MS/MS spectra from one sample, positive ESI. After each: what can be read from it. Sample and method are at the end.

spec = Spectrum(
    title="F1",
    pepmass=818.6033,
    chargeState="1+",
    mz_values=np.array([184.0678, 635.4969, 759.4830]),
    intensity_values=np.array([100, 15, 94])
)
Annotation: Best ion formula, uncertain: C48H85NO7P+. Much of the strong signal is not assigned to this ion. Eluted at 1167 s.

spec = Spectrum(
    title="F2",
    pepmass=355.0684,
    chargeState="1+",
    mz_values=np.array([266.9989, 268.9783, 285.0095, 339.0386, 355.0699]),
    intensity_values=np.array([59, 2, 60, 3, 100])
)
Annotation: Likely siloxane background ion. Confidence 0.95. Eluted at 1216 s.

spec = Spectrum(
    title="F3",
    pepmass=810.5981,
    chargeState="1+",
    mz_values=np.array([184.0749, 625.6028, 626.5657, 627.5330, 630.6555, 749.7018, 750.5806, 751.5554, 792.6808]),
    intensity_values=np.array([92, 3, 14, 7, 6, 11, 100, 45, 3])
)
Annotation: Probably PC 38:4, C46H84NO8P, as [M+H]+. This scan alone may not settle the call. Confidence 0.70. Eluted at 1250 s.
Annotated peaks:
184.0749 C12H10NO+
627.5330 C41H71O4+
630.6555 C43H84NO+
750.5806 C44H81NO6P+ (loss of C2H4O2)

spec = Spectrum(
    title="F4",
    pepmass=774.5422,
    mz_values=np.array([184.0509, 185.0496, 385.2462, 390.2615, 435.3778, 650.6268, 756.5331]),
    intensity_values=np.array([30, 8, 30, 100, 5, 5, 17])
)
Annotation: Best ion formula, uncertain: C45H77NO7P+. This scan alone may not settle the call. Eluted at 1181 s.

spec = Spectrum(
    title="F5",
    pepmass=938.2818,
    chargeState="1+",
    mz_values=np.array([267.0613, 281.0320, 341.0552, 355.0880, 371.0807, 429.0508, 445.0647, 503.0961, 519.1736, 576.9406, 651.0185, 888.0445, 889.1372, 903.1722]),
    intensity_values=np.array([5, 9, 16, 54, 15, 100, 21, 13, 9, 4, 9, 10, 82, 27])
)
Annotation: Likely siloxane background ion. This scan alone may not settle the call. Confidence 0.93. Eluted at 1218 s.

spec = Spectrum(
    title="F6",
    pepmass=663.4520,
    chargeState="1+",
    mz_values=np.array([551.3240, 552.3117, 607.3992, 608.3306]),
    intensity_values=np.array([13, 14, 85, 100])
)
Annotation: Composition C42H64O4P+; not identified further. This scan alone may not settle the call. Much of the strong signal is not assigned to this ion. Eluted at 1257 s.

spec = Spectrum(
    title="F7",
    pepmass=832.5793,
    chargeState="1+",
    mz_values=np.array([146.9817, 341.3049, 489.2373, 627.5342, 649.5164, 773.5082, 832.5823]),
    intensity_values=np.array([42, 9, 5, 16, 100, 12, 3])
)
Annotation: A weak lead: PC 38:4, C46H84NO8P, [M+Na]+. Confidence 0.50. Eluted at 1237 s.
Annotated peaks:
146.9817 C2H5NaO4P+
341.3049 C21H41O3+
489.2373 C25H39NaO6P+
773.5082 C43H75NaO8P+ (loss of C3H9N)
832.5823 C46H84NNaO8P+ (precursor)

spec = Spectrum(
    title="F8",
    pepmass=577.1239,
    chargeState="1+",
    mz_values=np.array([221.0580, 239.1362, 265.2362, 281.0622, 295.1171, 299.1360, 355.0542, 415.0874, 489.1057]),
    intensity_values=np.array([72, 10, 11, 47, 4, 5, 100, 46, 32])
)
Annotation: Likely siloxane background ion. This scan alone may not settle the call. Confidence 0.93. Eluted at 1217 s.

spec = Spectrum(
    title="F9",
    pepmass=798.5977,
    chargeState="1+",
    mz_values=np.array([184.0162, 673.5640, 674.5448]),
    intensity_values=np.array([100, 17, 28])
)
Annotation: Best ion formula, uncertain: C45H85NO8P+. This scan alone may not settle the call. Confidence 0.82. Eluted at 1201 s.
Annotated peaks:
184.0162 C7H7NO3P+
673.5640 C42H75NO5+•

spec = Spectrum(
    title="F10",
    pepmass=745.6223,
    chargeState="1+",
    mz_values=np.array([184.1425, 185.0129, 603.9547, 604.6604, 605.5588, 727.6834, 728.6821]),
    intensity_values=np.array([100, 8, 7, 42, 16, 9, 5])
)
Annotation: Best ion formula, uncertain: C42H86N2O6P+. This scan alone may not settle the call. Much of the strong signal is not assigned to this ion. Eluted at 1267 s.

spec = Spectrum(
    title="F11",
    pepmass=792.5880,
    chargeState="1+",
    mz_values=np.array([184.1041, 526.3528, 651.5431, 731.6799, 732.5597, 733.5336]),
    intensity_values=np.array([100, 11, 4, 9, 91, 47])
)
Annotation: Best ion formula, uncertain: C46H83NO7P+. This scan alone may not settle the call. Much of the strong signal is not assigned to this ion. Eluted at 1185 s.

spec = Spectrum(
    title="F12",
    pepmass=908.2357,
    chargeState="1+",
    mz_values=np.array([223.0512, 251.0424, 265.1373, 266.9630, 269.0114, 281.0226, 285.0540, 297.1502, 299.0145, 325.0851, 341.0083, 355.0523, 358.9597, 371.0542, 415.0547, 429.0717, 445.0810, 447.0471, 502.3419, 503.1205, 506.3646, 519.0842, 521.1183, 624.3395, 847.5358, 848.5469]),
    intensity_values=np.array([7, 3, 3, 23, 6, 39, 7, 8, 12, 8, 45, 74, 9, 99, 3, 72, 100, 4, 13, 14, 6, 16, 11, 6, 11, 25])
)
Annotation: Likely siloxane background ion. This scan alone may not settle the call. Confidence 0.93. Eluted at 1248 s.

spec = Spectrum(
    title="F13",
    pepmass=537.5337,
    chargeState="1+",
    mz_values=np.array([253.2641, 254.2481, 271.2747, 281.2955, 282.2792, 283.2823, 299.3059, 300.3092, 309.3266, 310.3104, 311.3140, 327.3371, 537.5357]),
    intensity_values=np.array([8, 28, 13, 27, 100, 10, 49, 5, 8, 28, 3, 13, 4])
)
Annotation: Tentatively N-[2-(hexadecanoylamino)ethyl]hexadecanamide, CCCCCCCCCCCCCCCC(=O)NCCNC(=O)CCCCCCCCCCCCCCC or a related isomer (C34H68N2O2, [M+H]+). Class: Fatty Acyls. Confidence 0.56. Eluted at 1273 s.
Annotated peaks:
253.2641 C16H33N2+
254.2481 C16H32NO+
271.2747 C16H35N2O+
281.2955 C18H37N2+
282.2792 C18H36NO+
299.3059 C18H39N2O+
309.3266 C20H41N2+
310.3104 C20H40NO+
327.3371 C20H43N2O+
537.5357 C34H69N2O2+ (precursor)
Structure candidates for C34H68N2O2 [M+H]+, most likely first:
N-[2-(hexadecanoylamino)ethyl]hexadecanamide, CCCCCCCCCCCCCCCC(=O)NCCNC(=O)CCCCCCCCCCCCCCC 0.56
CCCCCCCCCCCCCCCCCC(=O)NCCNC(=O)CCCCCCCCCCCCC (in silico) 0.04
not listed 0.40

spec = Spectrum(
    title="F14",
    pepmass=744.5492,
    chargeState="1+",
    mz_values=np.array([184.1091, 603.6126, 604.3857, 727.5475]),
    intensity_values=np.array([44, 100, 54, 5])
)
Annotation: Best ion formula, uncertain: C41H79NO8P+. This scan alone may not settle the call. Much of the strong signal is not assigned to this ion. Eluted at 1263 s.

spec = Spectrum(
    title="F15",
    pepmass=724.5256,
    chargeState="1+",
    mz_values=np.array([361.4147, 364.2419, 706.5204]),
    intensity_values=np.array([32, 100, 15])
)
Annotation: Best ion formula, uncertain: C41H75NO7P+. This scan alone may not settle the call. Eluted at 1198 s.

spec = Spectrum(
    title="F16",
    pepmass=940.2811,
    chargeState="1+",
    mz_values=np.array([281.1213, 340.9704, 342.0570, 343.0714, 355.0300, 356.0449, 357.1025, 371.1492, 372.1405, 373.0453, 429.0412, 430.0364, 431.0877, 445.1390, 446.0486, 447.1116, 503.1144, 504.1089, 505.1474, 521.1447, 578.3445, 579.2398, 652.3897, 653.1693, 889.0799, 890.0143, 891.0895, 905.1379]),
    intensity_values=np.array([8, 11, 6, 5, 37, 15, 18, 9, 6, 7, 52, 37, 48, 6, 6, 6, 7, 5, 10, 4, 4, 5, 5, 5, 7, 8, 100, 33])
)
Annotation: Likely siloxane background ion. This scan alone may not settle the call. Confidence 0.93. Eluted at 1218 s.

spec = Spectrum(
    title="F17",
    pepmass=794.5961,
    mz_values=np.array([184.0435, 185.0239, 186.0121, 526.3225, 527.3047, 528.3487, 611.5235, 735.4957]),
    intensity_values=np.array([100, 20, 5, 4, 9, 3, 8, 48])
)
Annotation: Best ion formula, uncertain: C46H83NO7P+. What was isolated is the M+2 isotope of that ion. Confidence 0.53. Eluted at 1179 s.

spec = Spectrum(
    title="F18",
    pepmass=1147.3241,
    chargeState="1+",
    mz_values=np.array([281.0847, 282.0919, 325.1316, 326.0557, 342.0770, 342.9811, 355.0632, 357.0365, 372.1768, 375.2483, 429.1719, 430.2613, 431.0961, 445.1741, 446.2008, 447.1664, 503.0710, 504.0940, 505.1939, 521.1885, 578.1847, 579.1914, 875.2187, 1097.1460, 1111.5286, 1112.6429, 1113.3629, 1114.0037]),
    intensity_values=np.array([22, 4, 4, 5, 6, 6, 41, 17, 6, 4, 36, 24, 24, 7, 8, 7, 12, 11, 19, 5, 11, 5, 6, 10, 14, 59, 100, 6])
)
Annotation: Best ion formula, uncertain: C54H60NaO26+. Confidence 0.54. Eluted at 1277 s.
Annotated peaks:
281.0847 C8H18NaO9+
355.0632 C13H16NaO10+
357.0365 C19H10NaO6+
429.1719 C18H30NaO10+
447.1664 C23H27O9+

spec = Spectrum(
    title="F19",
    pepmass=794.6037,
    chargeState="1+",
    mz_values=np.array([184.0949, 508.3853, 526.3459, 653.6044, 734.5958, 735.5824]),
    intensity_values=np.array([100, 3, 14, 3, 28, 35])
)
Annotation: Best ion formula, uncertain: C46H85NO7P+. Eluted at 1284 s.

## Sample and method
Sample origin: Homo sapiens
Sample: extract: modified Folch chloroform/methanol; material: plasma; method: LC-MS positive mode, Orbitrap Velos, CSH column
Project: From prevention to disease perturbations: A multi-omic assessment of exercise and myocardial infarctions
